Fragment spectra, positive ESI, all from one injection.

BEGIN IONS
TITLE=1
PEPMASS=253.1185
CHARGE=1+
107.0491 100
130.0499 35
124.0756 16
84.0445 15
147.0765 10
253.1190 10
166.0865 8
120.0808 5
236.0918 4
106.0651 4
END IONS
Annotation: [M+H]+ of C12H16N2O4; a weak lead is NC(CCC(=O)NCc1ccccc1O)C(=O)O or something close to it. Likely class: Carboxylic acids and derivatives. Estimated probability 0.51. Elutes at 57 s.
Ranked candidates for C12H16N2O4 [M+H]+: NC(CCC(=O)NCc1ccc(O)cc1)C(=O)O 30%; NC(CCC(=O)NCc1ccccc1O)C(=O)O 7%; not listed 63%
Peak assignments: m/z 253.1190 C12H17N2O4+ precursor; m/z 166.0865 C9H12NO2+ (C3H5NO2 lost); m/z 147.0765 C5H11N2O3+ (C7H6O lost); m/z 130.0499 C5H8NO3+ (C7H9NO lost); m/z 124.0756 C7H10NO+ (C5H7NO3 lost); m/z 120.0808 C8H10N+ (C4H7NO4 lost); m/z 107.0491 C7H7O+ (C5H10N2O3 lost); m/z 84.0445 C4H6NO+ (C8H11NO3 lost)

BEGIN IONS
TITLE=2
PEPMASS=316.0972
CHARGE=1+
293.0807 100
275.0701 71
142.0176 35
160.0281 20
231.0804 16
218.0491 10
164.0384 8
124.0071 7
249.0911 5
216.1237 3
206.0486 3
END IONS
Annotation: Reads as calcium adduct ion (CaC16H20O4+). Estimated probability 0.86. Elutes at 70 s.

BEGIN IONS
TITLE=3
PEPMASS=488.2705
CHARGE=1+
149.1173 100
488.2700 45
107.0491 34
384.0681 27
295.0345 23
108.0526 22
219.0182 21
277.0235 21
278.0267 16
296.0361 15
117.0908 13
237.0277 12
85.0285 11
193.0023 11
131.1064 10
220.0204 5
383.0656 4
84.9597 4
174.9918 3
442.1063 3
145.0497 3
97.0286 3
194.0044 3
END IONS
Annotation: Composition C20H42NO12+; not identified further. Elutes at 98 s.

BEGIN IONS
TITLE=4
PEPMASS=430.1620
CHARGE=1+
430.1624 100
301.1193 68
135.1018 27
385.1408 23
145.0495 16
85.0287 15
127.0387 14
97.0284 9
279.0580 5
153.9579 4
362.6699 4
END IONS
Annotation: [M+Na]+ of C16H29N3O7S; a weak lead is CCCCCC(O)SCC(NC(=O)CCC(N)C(=O)O)C(=O)NCC(=O)O or something close to it. Likely class: Carboxylic acids and derivatives. Estimated probability 0.51. Elutes at 112 s.
Peak assignments: m/z 430.1624 C16H29N3NaO7S+ precursor; m/z 385.1408 C15H26N2NaO6S+ (CH3NO lost); m/z 301.1193 C11H22N2NaO4S+ (C5H7NO3 lost); m/z 153.9579 C3HNNaO3S+; m/z 145.0495 C6H9O4+; m/z 135.1018 C6H15O3+; m/z 127.0387 C6H7O3+; m/z 97.0284 C5H5O2+; m/z 85.0287 C4H5O2+

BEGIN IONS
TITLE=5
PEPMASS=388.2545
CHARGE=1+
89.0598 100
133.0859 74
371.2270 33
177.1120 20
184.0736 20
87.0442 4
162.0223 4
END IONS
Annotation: Likely Octaethylene glycol, OCCOCCOCCOCCOCCOCCOCCOCCO (C16H34O9, [M+NH4]+). Likely class: Organooxygen compounds. Estimated probability 0.89. Elutes at 118 s.
Ranked candidates for C16H34O9 [M+NH4]+: Octaethylene glycol, OCCOCCOCCOCCOCCOCCOCCOCCO 89%; not listed 11%
Peak assignments: m/z 371.2270 C16H35O9+ (NH3 lost); m/z 184.0736 C9H12O4+•; m/z 177.1120 C8H17O4+ from *CCOCCOCCOCCO; m/z 133.0859 C6H13O3+ from *CCOCCOCCO; m/z 89.0598 C4H9O2+ from *CCOCCO; m/z 87.0442 C4H7O2+

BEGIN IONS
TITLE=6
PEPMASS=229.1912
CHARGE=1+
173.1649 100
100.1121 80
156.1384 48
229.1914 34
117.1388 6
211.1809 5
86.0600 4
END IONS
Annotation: Likely N-[6-(propanoylamino)hexyl]propanamide, CCC(=O)NCCCCCCNC(=O)CC (C12H24N2O2, [M+H]+). Likely class: Carboxylic acids and derivatives. Estimated probability 0.74. Elutes at 133 s.
Ranked candidates for C12H24N2O2 [M+H]+: N-[6-(propanoylamino)hexyl]propanamide, CCC(=O)NCCCCCCNC(=O)CC 74%; not listed 26%
Peak assignments: m/z 229.1914 C12H25N2O2+ precursor; m/z 211.1809 C12H23N2O+ (H2O lost); m/z 173.1649 C9H21N2O+ from *NCCCCCCNC(=O)CC; m/z 156.1384 C9H18NO+ from *CCCCCCNC(=O)CC; m/z 117.1388 C6H17N2+ (C6H8O2 lost); m/z 100.1121 C6H14N+ (C6H11NO2 lost); m/z 86.0600 C4H8NO+ from *CNC(=O)CC

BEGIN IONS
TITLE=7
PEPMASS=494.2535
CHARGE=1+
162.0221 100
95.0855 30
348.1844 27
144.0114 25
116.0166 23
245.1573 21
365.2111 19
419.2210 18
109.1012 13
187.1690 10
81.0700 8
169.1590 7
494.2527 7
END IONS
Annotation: Mass differences fit C2H5NO2 to 419.2210, C5H7NO3 to 365.2111. Small ions: 169.1590 C11H21O+, 109.1012 C8H13+, 95.0855 C7H11+, 81.0700 C6H9+. Elutes at 152 s.

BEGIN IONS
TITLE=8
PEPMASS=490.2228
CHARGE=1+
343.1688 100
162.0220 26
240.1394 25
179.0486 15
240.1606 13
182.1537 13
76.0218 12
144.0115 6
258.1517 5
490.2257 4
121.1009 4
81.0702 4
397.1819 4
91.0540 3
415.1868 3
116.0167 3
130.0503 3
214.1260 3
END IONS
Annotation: Tentative formulas, best first: C21H36N3O8S+ (score 0.14, explains 91%); C24H37NNaO6S+ (score 0.09, explains 94%). Elutes at 157 s.

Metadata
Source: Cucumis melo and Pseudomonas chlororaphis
MS platform: Q Exactive
Preparation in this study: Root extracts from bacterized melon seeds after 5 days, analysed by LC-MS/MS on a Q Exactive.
Material: seed root
Setting: root position: mitad
Time: 5 days
Strain: 3610
Data set: Bacterized roots 3
